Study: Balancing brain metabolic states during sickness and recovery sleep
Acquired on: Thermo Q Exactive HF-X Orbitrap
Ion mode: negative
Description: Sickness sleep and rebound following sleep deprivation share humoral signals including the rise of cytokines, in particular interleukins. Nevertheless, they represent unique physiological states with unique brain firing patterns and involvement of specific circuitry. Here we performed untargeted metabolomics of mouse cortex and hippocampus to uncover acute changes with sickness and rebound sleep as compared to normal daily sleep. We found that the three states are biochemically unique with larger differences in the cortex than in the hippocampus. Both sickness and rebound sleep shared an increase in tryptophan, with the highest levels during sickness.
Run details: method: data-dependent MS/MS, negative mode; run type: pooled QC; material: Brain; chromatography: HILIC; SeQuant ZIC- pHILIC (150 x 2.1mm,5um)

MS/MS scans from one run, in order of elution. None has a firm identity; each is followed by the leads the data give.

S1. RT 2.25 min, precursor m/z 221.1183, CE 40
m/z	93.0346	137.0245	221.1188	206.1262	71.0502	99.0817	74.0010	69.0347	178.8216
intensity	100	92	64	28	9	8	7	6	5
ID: [M-H]- of C13H18O3; a weak lead is Hexyl salicylate, CCCCCCOC(=O)c1ccccc1O or something close to it.
Ranked candidates for C13H18O3 [M-H]-: Hexyl salicylate, CCCCCCOC(=O)c1ccccc1O (0.39); something else (0.61)
Fragment ions: 221.1188 C13H17O3- (precursor); 137.0245 C7H5O3-; 99.0817 C6H11O-; 93.0346 C6H5O-; 71.0502 C4H7O-; 69.0347 C4H5O-

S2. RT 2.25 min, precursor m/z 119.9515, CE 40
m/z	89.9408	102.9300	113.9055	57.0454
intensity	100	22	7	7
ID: Reads as inorganic or metal-containing ion.

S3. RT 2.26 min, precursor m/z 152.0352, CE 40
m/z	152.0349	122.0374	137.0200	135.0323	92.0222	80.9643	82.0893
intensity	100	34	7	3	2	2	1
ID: C7H6NO3-; most likely C7H7NO3 as [M-H]-. No structure assigned.

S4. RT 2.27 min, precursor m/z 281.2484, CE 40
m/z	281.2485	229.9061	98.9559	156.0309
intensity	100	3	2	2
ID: Ion formula C18H33O2-; adduct and structure open.

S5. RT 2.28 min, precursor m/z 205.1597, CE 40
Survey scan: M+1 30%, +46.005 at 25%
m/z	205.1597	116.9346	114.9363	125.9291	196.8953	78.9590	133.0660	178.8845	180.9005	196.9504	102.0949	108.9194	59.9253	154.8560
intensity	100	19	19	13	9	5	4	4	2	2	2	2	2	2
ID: Best ion formula, uncertain: C14H21O-. The call may need more than this one scan.

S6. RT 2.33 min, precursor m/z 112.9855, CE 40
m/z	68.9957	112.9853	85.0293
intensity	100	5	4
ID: [M-H]- of C2HF3O2; a weak lead is Trifluoroacetic acid, O=C(O)C(F)(F)F or something close to it.
Ranked candidates for C2HF3O2 [M-H]-: Trifluoroacetic acid, O=C(O)C(F)(F)F (0.49); something else (0.51)
Fragment ions: 112.9853 C2F3O2- (precursor); 68.9957 CF3-

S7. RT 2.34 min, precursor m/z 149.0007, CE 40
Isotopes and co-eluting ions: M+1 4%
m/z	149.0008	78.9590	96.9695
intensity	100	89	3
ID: Best ion formula, uncertain: C4H6O4P-.
Ranked candidates for C4H7O4P [M-H]-: cyclobuten-1-yl dihydrogen phosphate, O=P(O)(O)OC1=CCC1 (0.21); buta-1,3-dien-2-yl dihydrogen phosphate, C=CC(=C)OP(=O)(O)O (0.11); O=P1(O)OCC=CCO1 (0.04); but-2-ynyl dihydrogen phosphate, CC#CCOP(=O)(O)O (in silico) (0.03); something else (0.61)
Fragment ions: 149.0008 C4H6O4P- (precursor); 78.9590 O3P-

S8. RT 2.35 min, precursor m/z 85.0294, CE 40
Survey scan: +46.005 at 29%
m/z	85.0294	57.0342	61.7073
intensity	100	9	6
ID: Ion formula C4H5O2-; adduct and structure open. This ion alone may not settle the call.
Fragment ions: 85.0294 C4H5O2- (precursor); 57.0342 C3H5O-

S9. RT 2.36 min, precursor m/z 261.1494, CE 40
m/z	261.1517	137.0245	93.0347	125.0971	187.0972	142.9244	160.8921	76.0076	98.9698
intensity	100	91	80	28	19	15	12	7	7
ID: Candidate ion formulas, none certain: C16H21O3- (58% of fragment height). If right, neutral C16H22O3, [M-H]-. Assuming C16H21O3-: assigned ions: 137.0245 C7H5O3-, 125.0971 C8H13O-, 93.0347 C6H5O-. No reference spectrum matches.

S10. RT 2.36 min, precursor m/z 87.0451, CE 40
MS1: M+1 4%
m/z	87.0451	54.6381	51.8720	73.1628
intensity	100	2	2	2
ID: Ion formula C4H7O2-; adduct and structure open. This ion alone may not settle the call.

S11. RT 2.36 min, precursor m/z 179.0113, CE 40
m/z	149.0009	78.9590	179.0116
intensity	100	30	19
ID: Best ion formula, uncertain: C5H8O5P-.
Ranked candidates for C5H9O5P [M-H]-: O=P12OCC(CO)(CO1)CO2 (0.25); something else (0.75)
Fragment ions: 179.0116 C5H8O5P- (precursor); 149.0009 C4H6O4P-; 78.9590 O3P-

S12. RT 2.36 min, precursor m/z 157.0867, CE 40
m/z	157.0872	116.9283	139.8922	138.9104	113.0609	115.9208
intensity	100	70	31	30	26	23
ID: C8H13O3-; most likely C8H14O3 as [M-H]-. No structure assigned. The spectrum may be mixed.

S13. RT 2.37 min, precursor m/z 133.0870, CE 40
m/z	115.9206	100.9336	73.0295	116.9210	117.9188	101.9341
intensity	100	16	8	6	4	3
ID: Best ion formula, uncertain: C6H13O3-. Much of the strong signal is not assigned to this ion. The spectrum may be mixed.

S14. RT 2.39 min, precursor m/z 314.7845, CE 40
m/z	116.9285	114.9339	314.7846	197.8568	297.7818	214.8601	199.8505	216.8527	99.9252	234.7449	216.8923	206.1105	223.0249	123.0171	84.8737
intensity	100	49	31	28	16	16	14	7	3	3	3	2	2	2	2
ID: Reads as inorganic or metal-containing ion.

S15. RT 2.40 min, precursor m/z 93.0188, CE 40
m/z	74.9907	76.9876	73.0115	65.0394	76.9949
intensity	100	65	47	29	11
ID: Mass differences fit HF to 73.0115. Formula: undetermined. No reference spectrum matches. The spectrum may be mixed.

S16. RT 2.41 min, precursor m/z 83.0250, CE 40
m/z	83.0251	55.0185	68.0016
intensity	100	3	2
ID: C3H3N2O-; most likely C3H4N2O as [M-H]-. No structure assigned.
